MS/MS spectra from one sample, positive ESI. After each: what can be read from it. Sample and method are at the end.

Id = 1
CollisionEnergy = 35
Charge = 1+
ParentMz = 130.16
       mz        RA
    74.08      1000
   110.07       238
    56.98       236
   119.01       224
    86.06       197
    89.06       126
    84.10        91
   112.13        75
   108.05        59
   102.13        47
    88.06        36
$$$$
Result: Best ion formula, uncertain: C8H20N+. Retention time: 19.6 min.

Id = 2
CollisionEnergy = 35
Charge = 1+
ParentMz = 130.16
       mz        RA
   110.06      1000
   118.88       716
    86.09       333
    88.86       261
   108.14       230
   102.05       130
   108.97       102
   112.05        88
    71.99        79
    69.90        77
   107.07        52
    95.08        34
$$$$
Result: Best ion formula, uncertain: C8H20N+. Retention time: 19.8 min.

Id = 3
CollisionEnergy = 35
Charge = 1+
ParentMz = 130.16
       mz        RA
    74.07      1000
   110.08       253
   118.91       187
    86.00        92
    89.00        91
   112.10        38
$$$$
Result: Best ion formula, uncertain: C8H20N+. Retention time: 19.5 min.

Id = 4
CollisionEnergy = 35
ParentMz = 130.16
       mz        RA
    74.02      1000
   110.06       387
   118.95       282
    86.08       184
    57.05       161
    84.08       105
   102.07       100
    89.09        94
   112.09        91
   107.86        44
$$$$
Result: Best ion formula, uncertain: C8H20N+. Retention time: 19.8 min.

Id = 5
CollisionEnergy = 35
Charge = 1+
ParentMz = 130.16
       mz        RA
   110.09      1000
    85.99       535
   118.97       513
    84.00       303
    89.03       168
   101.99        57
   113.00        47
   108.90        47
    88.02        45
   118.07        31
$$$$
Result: Best ion formula, uncertain: C8H20N+. Retention time: 19.4 min.

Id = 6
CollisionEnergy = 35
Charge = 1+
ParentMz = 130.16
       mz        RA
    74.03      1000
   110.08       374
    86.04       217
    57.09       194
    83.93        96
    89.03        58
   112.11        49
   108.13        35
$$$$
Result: Best ion formula, uncertain: C8H20N+. A better scan would help confirm this. Retention time: 19.3 min.

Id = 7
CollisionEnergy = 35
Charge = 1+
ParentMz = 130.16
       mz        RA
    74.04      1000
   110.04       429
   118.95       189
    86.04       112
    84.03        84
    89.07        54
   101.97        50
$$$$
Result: Best ion formula, uncertain: C8H20N+. A better scan would help confirm this. Retention time: 19.2 min.

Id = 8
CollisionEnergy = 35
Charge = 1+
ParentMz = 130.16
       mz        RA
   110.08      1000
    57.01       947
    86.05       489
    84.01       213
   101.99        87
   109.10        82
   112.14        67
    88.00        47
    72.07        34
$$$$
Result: Best ion formula, uncertain: C8H20N+. Retention time: 19.3 min.

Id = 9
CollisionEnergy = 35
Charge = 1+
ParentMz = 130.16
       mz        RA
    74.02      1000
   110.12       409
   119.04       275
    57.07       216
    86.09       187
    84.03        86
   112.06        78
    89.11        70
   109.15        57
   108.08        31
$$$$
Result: Best ion formula, uncertain: C8H20N+. Retention time: 19.4 min.

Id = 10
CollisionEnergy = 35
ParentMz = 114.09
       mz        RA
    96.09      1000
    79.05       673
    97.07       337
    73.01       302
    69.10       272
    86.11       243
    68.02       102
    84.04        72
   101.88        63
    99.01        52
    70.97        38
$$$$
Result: Best ion formula, uncertain: C6H12NO+. Retention time: 19.2 min.

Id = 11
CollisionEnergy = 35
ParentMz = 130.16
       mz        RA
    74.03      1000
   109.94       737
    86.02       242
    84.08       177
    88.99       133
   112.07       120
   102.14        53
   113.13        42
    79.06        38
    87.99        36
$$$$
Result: Best ion formula, uncertain: C8H20N+. Retention time: 19.9 min.

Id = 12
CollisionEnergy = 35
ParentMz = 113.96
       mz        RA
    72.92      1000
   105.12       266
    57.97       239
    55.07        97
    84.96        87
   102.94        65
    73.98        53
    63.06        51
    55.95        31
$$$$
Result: Reads as inorganic or metal-containing ion. Estimated probability 0.65. Retention time: 18.8 min.

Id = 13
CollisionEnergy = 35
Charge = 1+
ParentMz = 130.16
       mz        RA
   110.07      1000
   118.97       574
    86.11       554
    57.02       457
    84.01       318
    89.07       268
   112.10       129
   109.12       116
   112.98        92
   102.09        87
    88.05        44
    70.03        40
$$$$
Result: Best ion formula, uncertain: C8H20N+. Retention time: 19.5 min.

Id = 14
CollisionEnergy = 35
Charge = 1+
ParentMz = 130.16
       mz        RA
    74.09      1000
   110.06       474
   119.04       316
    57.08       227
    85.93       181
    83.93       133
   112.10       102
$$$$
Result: Best ion formula, uncertain: C8H20N+. Retention time: 19.6 min.

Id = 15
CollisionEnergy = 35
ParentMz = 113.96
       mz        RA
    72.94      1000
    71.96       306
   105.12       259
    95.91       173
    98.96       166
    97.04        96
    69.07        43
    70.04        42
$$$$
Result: Reads as inorganic or metal-containing ion. Estimated probability 0.65. Retention time: 18.8 min.

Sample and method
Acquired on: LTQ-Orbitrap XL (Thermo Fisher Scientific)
This injection: blank injection
Data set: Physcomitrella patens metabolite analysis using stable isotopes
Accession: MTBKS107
